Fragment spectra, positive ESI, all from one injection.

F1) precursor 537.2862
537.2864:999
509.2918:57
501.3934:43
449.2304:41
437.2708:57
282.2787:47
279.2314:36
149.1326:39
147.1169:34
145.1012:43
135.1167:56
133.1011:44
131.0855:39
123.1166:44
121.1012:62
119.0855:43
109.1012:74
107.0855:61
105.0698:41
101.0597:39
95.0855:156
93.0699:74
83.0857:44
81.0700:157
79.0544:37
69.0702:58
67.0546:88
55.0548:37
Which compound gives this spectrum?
C33H37N4O3+; most likely C33H36N4O3 as [M+H]+. No structure assigned. (p = 0.73). Retention time: 5.8 min.
Fragment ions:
- 537.2864 = C33H37N4O3+ (precursor)
- 509.2918 = C32H37N4O2+
- 437.2708 = C29H33N4+
- 149.1326 = C11H17+
- 147.1169 = C11H15+
- 145.1012 = C11H13+
- 131.0855 = C10H11+
- 123.1166 = C9H15+
- 119.0855 = C9H11+
- 109.1012 = C8H13+
- 107.0855 = C8H11+
- 105.0698 = C8H9+
- 101.0597 = C5H9O2+
- 95.0855 = C7H11+
- 93.0699 = C7H9+
- 83.0857 = C6H11+
- 81.0700 = C6H9+
- 79.0544 = C6H7+
- 69.0702 = C5H9+
- 67.0546 = C5H7+
- 55.0548 = C4H7+

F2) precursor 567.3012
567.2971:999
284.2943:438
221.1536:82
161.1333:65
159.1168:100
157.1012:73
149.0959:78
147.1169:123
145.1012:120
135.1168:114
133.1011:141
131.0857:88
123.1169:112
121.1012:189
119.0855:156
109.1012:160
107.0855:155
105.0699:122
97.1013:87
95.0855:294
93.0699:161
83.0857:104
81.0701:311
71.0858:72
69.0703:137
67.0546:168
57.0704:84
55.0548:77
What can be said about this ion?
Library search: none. Formula: undetermined. Low-mass fragments fit 161.1333 C12H17+, 159.1168 C12H15+, 157.1012 C12H13+, 147.1169 C11H15+, 145.1012 C11H13+, 131.0857 C10H11+, 123.1169 C9H15+, 119.0855 C9H11+, 109.1012 C8H13+, 107.0855 C8H11+, 105.0699 C8H9+, 97.1013 C7H13+, 95.0855 C7H11+, 93.0699 C7H9+, 83.0857 C6H11+, 81.0701 C6H9+, 71.0858 C5H11+, 69.0703 C5H9+, 67.0546 C5H7+, 57.0704 C4H9+, 55.0548 C4H7+. Retention time: 5.9 min.

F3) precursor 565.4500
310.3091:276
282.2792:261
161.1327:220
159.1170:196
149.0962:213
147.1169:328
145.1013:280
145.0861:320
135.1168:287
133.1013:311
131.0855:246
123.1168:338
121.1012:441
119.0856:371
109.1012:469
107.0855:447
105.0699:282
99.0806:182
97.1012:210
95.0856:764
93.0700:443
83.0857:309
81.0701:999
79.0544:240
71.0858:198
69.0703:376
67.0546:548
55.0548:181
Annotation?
Ion formula probably C34H61O6+. (p = 0.74). Retention time: 5.8 min.
Fragment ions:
- 161.1327 = C12H17+
- 159.1170 = C12H15+
- 149.0962 = C10H13O+
- 147.1169 = C11H15+
- 145.1013 = C11H13+
- 145.0861 = C7H13O3+
- 131.0855 = C10H11+
- 123.1168 = C9H15+
- 119.0856 = C9H11+
- 109.1012 = C8H13+
- 107.0855 = C8H11+
- 105.0699 = C8H9+
- 99.0806 = C6H11O+
- 97.1012 = C7H13+
- 95.0856 = C7H11+
- 93.0700 = C7H9+
- 83.0857 = C6H11+
- 81.0701 = C6H9+
- 79.0544 = C6H7+
- 71.0858 = C5H11+
- 69.0703 = C5H9+
- 67.0546 = C5H7+
- 55.0548 = C4H7+

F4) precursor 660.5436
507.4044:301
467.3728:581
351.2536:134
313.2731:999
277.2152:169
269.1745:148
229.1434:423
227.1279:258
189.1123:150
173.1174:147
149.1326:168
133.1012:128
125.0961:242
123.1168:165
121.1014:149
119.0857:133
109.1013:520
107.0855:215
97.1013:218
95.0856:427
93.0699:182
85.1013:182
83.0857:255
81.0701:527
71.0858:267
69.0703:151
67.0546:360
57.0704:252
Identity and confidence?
Ion formula probably C37H74NO8+. Retention time: 5.9 min.
Fragment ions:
- 351.2536 = C21H35O4+
- 313.2731 = C19H37O3+
- 277.2152 = C18H29O2+
- 269.1745 = C15H25O4+
- 229.1434 = C12H21O4+
- 227.1279 = C12H19O4+
- 189.1123 = C9H17O4+
- 173.1174 = C9H17O3+
- 149.1326 = C11H17+
- 125.0961 = C8H13O+
- 123.1168 = C9H15+
- 119.0857 = C9H11+
- 109.1013 = C8H13+
- 107.0855 = C8H11+
- 97.1013 = C7H13+
- 95.0856 = C7H11+
- 93.0699 = C7H9+
- 85.1013 = C6H13+
- 83.0857 = C6H11+
- 81.0701 = C6H9+
- 71.0858 = C5H11+
- 69.0703 = C5H9+
- 67.0546 = C5H7+
- 57.0704 = C4H9+

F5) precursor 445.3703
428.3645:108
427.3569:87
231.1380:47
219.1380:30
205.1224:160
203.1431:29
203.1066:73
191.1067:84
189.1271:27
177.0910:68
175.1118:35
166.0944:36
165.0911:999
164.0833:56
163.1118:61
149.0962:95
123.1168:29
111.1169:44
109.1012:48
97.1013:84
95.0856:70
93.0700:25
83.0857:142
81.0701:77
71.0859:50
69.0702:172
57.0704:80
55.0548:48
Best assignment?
C29H49O3+; most likely C29H48O3 as [M+H]+. No structure assigned. Likely class: Prenol lipids. (p = 0.86). Retention time: 5.9 min.
Candidates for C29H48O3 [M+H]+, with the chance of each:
- Cc1c(C)c2c(c(C)c1O)CC(=O)C(C)(CCCC(C)CCCC(C)CCCC(C)C)O2 (0.17)
- Cc1c(C)c2c(c(C)c1O)CCC(C)(CCCC(C)CCCC(C)CCCC1(C)CO1)O2 (in silico) (0.06)
- other (0.77)
Fragment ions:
- 428.3645 = C29H48O2+•
- 427.3569 = C29H47O2+
- 231.1380 = C15H19O2+
- 205.1224 = C13H17O2+
- 203.1066 = C13H15O2+
- 191.1067 = C12H15O2+
- 177.0910 = C11H13O2+
- 165.0911 = C10H13O2+
- 163.1118 = C11H15O+
- 149.0962 = C10H13O+
- 111.1169 = C8H15+
- 109.1012 = C8H13+
- 97.1013 = C7H13+
- 95.0856 = C7H11+
- 83.0857 = C6H11+
- 81.0701 = C6H9+
- 71.0859 = C5H11+
- 69.0702 = C5H9+
- 57.0704 = C4H9+
- 55.0548 = C4H7+

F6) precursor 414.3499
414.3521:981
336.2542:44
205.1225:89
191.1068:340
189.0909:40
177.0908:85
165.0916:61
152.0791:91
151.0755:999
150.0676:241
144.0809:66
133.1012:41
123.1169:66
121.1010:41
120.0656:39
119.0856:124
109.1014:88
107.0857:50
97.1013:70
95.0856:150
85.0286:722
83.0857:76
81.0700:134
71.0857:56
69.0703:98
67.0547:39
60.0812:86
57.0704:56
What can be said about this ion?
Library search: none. Ranked ion formulas (unconfirmed): C24H49NO2P+, score 0.21. Low-mass fragments fit 144.0809 C10H10N+, 123.1169 C9H15+, 119.0856 C9H11+, 109.1014 C8H13+, 97.1013 C7H13+, 95.0856 C7H11+, 85.0286 C4H5O2+, 83.0857 C6H11+, 81.0700 C6H9+, 71.0857 C5H11+, 69.0703 C5H9+, 60.0812 C3H10N+, 57.0704 C4H9+. Commonly read as 85.0286 (the acylcarnitine marker), though other structures fit. Retention time: 5.9 min.

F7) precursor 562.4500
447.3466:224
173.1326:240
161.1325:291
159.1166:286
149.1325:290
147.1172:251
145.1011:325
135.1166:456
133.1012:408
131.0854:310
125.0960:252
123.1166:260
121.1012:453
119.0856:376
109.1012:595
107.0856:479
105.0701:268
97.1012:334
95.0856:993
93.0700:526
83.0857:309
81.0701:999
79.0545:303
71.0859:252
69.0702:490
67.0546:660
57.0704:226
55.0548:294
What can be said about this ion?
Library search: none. Ranked ion formulas (unconfirmed): C34H60NO5+, score 0.25. Low-mass fragments fit 173.1326 C13H17+, 161.1325 C12H17+, 159.1166 C12H15+, 149.1325 C11H17+, 147.1172 C11H15+, 145.1011 C11H13+, 131.0854 C10H11+, 123.1166 C9H15+, 119.0856 C9H11+, 109.1012 C8H13+, 107.0856 C8H11+, 105.0701 C8H9+, 97.1012 C7H13+, 95.0856 C7H11+, 93.0700 C7H9+, 83.0857 C6H11+, 81.0701 C6H9+, 79.0545 C6H7+, 71.0859 C5H11+, 69.0702 C5H9+, 67.0546 C5H7+, 57.0704 C4H9+, 55.0548 C4H7+. Retention time: 5.9 min.

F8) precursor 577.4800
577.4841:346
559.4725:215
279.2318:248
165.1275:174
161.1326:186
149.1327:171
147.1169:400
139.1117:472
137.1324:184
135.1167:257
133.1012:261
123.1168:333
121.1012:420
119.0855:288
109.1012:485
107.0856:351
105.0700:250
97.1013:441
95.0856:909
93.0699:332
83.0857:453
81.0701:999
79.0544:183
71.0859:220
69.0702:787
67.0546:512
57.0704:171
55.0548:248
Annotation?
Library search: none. Ranked ion formulas (unconfirmed): C36H65O5+, score 0.76; C31H65N2O7+, score 0.17. Top candidate: [M+H]+ of C36H64O5. Under C36H65O5+: assigned ions: 559.4725 C36H63O4+, 279.2318 C18H31O2+, 165.1275 C11H17O+, 161.1326 C12H17+, 149.1327 C11H17+, 147.1169 C11H15+, 139.1117 C9H15O+, 137.1324 C10H17+, 123.1168 C9H15+, 119.0855 C9H11+, 109.1012 C8H13+, 107.0856 C8H11+, 105.0700 C8H9+, 97.1013 C7H13+, 95.0856 C7H11+, 93.0699 C7H9+, 83.0857 C6H11+, 81.0701 C6H9+, 79.0544 C6H7+, 71.0859 C5H11+, 69.0702 C5H9+, 67.0546 C5H7+, 57.0704 C4H9+, 55.0548 C4H7+. Losses from the precursor: H2O to 559.4725. Retention time: 5.9 min.

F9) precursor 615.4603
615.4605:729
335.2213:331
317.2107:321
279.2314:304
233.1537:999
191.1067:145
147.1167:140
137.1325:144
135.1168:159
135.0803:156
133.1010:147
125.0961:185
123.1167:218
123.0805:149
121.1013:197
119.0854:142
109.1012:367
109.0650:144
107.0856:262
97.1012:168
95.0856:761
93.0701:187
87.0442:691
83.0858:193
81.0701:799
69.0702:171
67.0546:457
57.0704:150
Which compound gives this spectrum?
Ion formula probably C36H64NaO6+. This ion alone may not settle the call. (p = 0.53). Retention time: 6.0 min.
Fragment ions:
- 615.4605 = C36H64NaO6+ (precursor)
- 233.1537 = C15H21O2+
- 191.1067 = C12H15O2+
- 147.1167 = C11H15+
- 137.1325 = C10H17+
- 135.0803 = C9H11O+
- 125.0961 = C8H13O+
- 123.1167 = C9H15+
- 123.0805 = C8H11O+
- 119.0854 = C9H11+
- 109.1012 = C8H13+
- 109.0650 = C7H9O+
- 107.0856 = C8H11+
- 97.1012 = C7H13+
- 95.0856 = C7H11+
- 93.0701 = C7H9+
- 87.0442 = C4H7O2+
- 83.0858 = C6H11+
- 81.0701 = C6H9+
- 69.0702 = C5H9+
- 67.0546 = C5H7+
- 57.0704 = C4H9+

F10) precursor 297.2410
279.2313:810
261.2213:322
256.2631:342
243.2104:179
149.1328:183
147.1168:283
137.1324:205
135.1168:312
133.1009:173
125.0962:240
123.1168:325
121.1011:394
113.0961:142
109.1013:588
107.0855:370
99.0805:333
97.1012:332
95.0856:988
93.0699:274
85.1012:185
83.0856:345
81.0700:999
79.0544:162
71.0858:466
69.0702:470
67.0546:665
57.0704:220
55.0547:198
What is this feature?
Composition C18H33O3+; not identified further. A better scan would help confirm this. (p = 0.98). Retention time: 5.8 min.
Fragment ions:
- 279.2313 = C18H31O2+
- 261.2213 = C18H29O+
- 243.2104 = C18H27+
- 149.1328 = C11H17+
- 147.1168 = C11H15+
- 137.1324 = C10H17+
- 125.0962 = C8H13O+
- 123.1168 = C9H15+
- 113.0961 = C7H13O+
- 109.1013 = C8H13+
- 107.0855 = C8H11+
- 99.0805 = C6H11O+
- 97.1012 = C7H13+
- 95.0856 = C7H11+
- 93.0699 = C7H9+
- 85.1012 = C6H13+
- 83.0856 = C6H11+
- 81.0700 = C6H9+
- 79.0544 = C6H7+
- 71.0858 = C5H11+
- 69.0702 = C5H9+
- 67.0546 = C5H7+
- 57.0704 = C4H9+
- 55.0547 = C4H7+

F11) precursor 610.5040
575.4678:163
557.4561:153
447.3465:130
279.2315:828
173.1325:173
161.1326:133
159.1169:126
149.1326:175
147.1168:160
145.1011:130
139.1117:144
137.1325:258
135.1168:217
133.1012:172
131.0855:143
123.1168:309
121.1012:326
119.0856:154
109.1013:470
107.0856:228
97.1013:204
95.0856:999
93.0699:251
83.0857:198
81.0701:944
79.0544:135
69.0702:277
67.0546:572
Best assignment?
Tentatively the lipid FA 36:4;O4 (C36H64O6, [M+NH4]+). (p = 0.51). Retention time: 5.9 min.
Fragment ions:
- 575.4678 = C36H63O5+
- 557.4561 = C36H61O4+
- 279.2315 = C18H31O2+
- 173.1325 = C13H17+
- 161.1326 = C12H17+
- 159.1169 = C12H15+
- 149.1326 = C11H17+
- 147.1168 = C11H15+
- 145.1011 = C11H13+
- 139.1117 = C9H15O+
- 137.1325 = C10H17+
- 131.0855 = C10H11+
- 123.1168 = C9H15+
- 119.0856 = C9H11+
- 109.1013 = C8H13+
- 107.0856 = C8H11+
- 97.1013 = C7H13+
- 95.0856 = C7H11+
- 93.0699 = C7H9+
- 83.0857 = C6H11+
- 81.0701 = C6H9+
- 79.0544 = C6H7+
- 69.0702 = C5H9+
- 67.0546 = C5H7+

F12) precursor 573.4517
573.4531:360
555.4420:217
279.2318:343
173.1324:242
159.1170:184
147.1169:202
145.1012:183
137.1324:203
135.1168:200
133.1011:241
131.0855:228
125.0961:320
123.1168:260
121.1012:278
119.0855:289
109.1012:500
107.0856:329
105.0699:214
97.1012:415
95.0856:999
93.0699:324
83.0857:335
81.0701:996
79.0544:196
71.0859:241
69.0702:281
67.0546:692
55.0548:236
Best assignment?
Ion formula probably C34H62NaO5+. The call may need more than this one scan. (p = 0.62). Retention time: 5.9 min.
Fragment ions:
- 573.4531 = C34H62NaO5+ (precursor)
- 555.4420 = C34H60NaO4+
- 279.2318 = C18H31O2+
- 173.1324 = C13H17+
- 159.1170 = C12H15+
- 147.1169 = C11H15+
- 145.1012 = C11H13+
- 137.1324 = C10H17+
- 131.0855 = C10H11+
- 125.0961 = C8H13O+
- 123.1168 = C9H15+
- 119.0855 = C9H11+
- 109.1012 = C8H13+
- 107.0856 = C8H11+
- 105.0699 = C8H9+
- 97.1012 = C7H13+
- 95.0856 = C7H11+
- 93.0699 = C7H9+
- 83.0857 = C6H11+
- 81.0701 = C6H9+
- 79.0544 = C6H7+
- 71.0859 = C5H11+
- 69.0702 = C5H9+
- 67.0546 = C5H7+
- 55.0548 = C4H7+

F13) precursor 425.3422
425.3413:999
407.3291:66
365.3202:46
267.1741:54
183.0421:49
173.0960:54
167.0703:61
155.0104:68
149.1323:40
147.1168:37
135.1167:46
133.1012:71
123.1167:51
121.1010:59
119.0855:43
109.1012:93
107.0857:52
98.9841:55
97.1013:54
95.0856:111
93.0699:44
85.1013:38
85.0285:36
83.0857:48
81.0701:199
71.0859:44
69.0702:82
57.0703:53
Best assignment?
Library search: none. Formula: undetermined. Losses from the precursor: C2H4O2 to 365.3202. Low-mass fragments fit 149.1323 C11H17+, 147.1168 C11H15+, 123.1167 C9H15+, 119.0855 C9H11+, 109.1012 C8H13+, 107.0857 C8H11+, 97.1013 C7H13+, 95.0856 C7H11+, 93.0699 C7H9+, 85.1013 C6H13+, 85.0285 C4H5O2+, 83.0857 C6H11+, 81.0701 C6H9+, 71.0859 C5H11+, 69.0702 C5H9+, 57.0703 C4H9+. Retention time: 5.9 min.

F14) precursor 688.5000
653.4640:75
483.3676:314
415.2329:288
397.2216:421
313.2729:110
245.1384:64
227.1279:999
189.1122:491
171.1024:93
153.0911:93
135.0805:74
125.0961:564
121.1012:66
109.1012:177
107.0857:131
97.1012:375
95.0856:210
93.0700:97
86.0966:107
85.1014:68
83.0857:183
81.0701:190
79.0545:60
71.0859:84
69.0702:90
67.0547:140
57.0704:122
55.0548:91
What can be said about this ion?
Ion formula probably C37H70NO10+. Retention time: 5.9 min.
Fragment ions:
- 653.4640 = C37H65O9+
- 483.3676 = C28H51O6+
- 415.2329 = C21H35O8+
- 313.2729 = C19H37O3+
- 245.1384 = C12H21O5+
- 227.1279 = C12H19O4+
- 189.1122 = C9H17O4+
- 171.1024 = C9H15O3+
- 153.0911 = C9H13O2+
- 135.0805 = C9H11O+
- 125.0961 = C8H13O+
- 109.1012 = C8H13+
- 107.0857 = C8H11+
- 97.1012 = C7H13+
- 95.0856 = C7H11+
- 93.0700 = C7H9+
- 85.1014 = C6H13+
- 83.0857 = C6H11+
- 81.0701 = C6H9+
- 79.0545 = C6H7+
- 71.0859 = C5H11+
- 69.0702 = C5H9+
- 67.0547 = C5H7+
- 57.0704 = C4H9+
- 55.0548 = C4H7+

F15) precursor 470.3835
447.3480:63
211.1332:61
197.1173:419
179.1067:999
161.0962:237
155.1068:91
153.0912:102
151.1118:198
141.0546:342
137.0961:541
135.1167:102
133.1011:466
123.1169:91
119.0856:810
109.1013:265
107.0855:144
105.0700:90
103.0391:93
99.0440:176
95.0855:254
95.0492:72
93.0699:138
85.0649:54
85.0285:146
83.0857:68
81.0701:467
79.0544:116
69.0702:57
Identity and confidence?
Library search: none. Ranked ion formulas (unconfirmed): C27H52NO5+, score 0.76. Under C27H52NO5+: main product ions: 211.1332 C12H19O3+, 197.1173 C11H17O3+, 179.1067 C11H15O2+, 161.0962 C11H13O+, 155.1068 C9H15O2+, 153.0912 C9H13O2+, 151.1118 C10H15O+, 141.0546 C7H9O3+, 137.0961 C9H13O+, 123.1169 C9H15+, 119.0856 C9H11+, 109.1013 C8H13+, 107.0855 C8H11+, 105.0700 C8H9+, 103.0391 C4H7O3+, 99.0440 C5H7O2+, 95.0855 C7H11+, 95.0492 C6H7O+, 93.0699 C7H9+, 85.0649 C5H9O+, 85.0285 C4H5O2+, 83.0857 C6H11+, 81.0701 C6H9+, 79.0544 C6H7+, 69.0702 C5H9+. Retention time: 5.9 min.

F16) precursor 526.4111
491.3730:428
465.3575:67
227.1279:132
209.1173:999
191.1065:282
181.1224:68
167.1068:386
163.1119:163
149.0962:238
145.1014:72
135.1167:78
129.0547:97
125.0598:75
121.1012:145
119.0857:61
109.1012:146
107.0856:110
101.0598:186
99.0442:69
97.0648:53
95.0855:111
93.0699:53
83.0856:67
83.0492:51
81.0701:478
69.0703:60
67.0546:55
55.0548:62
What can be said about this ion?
C30H56NO6+; most likely C30H52O6 as [M+NH4]+. No structure assigned. (p = 0.78). Retention time: 5.9 min.
Fragment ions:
- 491.3730 = C30H51O5+
- 465.3575 = C28H49O5+
- 227.1279 = C12H19O4+
- 209.1173 = C12H17O3+
- 191.1065 = C12H15O2+
- 181.1224 = C11H17O2+
- 167.1068 = C10H15O2+
- 163.1119 = C11H15O+
- 149.0962 = C10H13O+
- 145.1014 = C11H13+
- 129.0547 = C6H9O3+
- 125.0598 = C7H9O2+
- 119.0857 = C9H11+
- 109.1012 = C8H13+
- 107.0856 = C8H11+
- 101.0598 = C5H9O2+
- 99.0442 = C5H7O2+
- 97.0648 = C6H9O+
- 95.0855 = C7H11+
- 93.0699 = C7H9+
- 83.0856 = C6H11+
- 83.0492 = C5H7O+
- 81.0701 = C6H9+
- 69.0703 = C5H9+
- 67.0546 = C5H7+
- 55.0548 = C4H7+

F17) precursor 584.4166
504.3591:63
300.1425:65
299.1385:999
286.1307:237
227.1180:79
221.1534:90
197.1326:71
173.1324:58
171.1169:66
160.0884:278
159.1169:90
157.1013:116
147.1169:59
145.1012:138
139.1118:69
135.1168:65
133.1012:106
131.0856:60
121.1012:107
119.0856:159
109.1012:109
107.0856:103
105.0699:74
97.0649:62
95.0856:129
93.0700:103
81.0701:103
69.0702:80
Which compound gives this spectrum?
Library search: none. Formula: undetermined. Low-mass fragments fit 173.1324 C13H17+, 171.1169 C13H15+, 159.1169 C12H15+, 157.1013 C12H13+, 147.1169 C11H15+, 145.1012 C11H13+, 131.0856 C10H11+, 119.0856 C9H11+, 109.1012 C8H13+, 107.0856 C8H11+, 105.0699 C8H9+, 95.0856 C7H11+, 93.0700 C7H9+, 81.0701 C6H9+, 69.0702 C5H9+. Retention time: 6.0 min.

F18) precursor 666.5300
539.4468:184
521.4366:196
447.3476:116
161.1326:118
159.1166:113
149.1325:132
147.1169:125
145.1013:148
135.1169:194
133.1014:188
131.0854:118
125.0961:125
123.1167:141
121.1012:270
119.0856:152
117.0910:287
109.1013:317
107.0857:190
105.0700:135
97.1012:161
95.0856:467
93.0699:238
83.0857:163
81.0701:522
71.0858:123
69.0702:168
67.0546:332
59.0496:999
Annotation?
Ion formula probably C39H72NO7+. Retention time: 5.9 min.
Fragment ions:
- 539.4468 = C36H59O3+
- 521.4366 = C36H57O2+
- 447.3476 = C28H47O4+
- 161.1326 = C12H17+
- 159.1166 = C12H15+
- 149.1325 = C11H17+
- 147.1169 = C11H15+
- 145.1013 = C11H13+
- 131.0854 = C10H11+
- 125.0961 = C8H13O+
- 123.1167 = C9H15+
- 119.0856 = C9H11+
- 117.0910 = C6H13O2+
- 109.1013 = C8H13+
- 107.0857 = C8H11+
- 105.0700 = C8H9+
- 97.1012 = C7H13+
- 95.0856 = C7H11+
- 93.0699 = C7H9+
- 83.0857 = C6H11+
- 81.0701 = C6H9+
- 71.0858 = C5H11+
- 69.0702 = C5H9+
- 67.0546 = C5H7+
- 59.0496 = C3H7O+

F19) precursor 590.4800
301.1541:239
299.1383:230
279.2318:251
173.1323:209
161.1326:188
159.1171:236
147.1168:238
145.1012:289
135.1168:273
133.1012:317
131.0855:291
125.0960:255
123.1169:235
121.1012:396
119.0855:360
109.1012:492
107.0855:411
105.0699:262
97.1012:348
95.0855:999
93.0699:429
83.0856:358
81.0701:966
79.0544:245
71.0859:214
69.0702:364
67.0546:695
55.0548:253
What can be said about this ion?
Ion formula probably C36H64NO5+. (p = 0.54). Retention time: 5.9 min.
Fragment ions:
- 279.2318 = C18H31O2+
- 173.1323 = C13H17+
- 161.1326 = C12H17+
- 159.1171 = C12H15+
- 147.1168 = C11H15+
- 145.1012 = C11H13+
- 131.0855 = C10H11+
- 125.0960 = C8H13O+
- 123.1169 = C9H15+
- 119.0855 = C9H11+
- 109.1012 = C8H13+
- 107.0855 = C8H11+
- 105.0699 = C8H9+
- 97.1012 = C7H13+
- 95.0855 = C7H11+
- 93.0699 = C7H9+
- 83.0856 = C6H11+
- 81.0701 = C6H9+
- 79.0544 = C6H7+
- 71.0859 = C5H11+
- 69.0702 = C5H9+
- 67.0546 = C5H7+
- 55.0548 = C4H7+

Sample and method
Source: Homo sapiens
Mass spectrometer: Q Exactive
Sample: material: feces; clinical group: healthy; extract: ethanol-water (9:1); method: C18 positive ESI, Q Exactive
Data set: Amerindians UrbanizationGradient
Tags: feces, urine, skin, urban
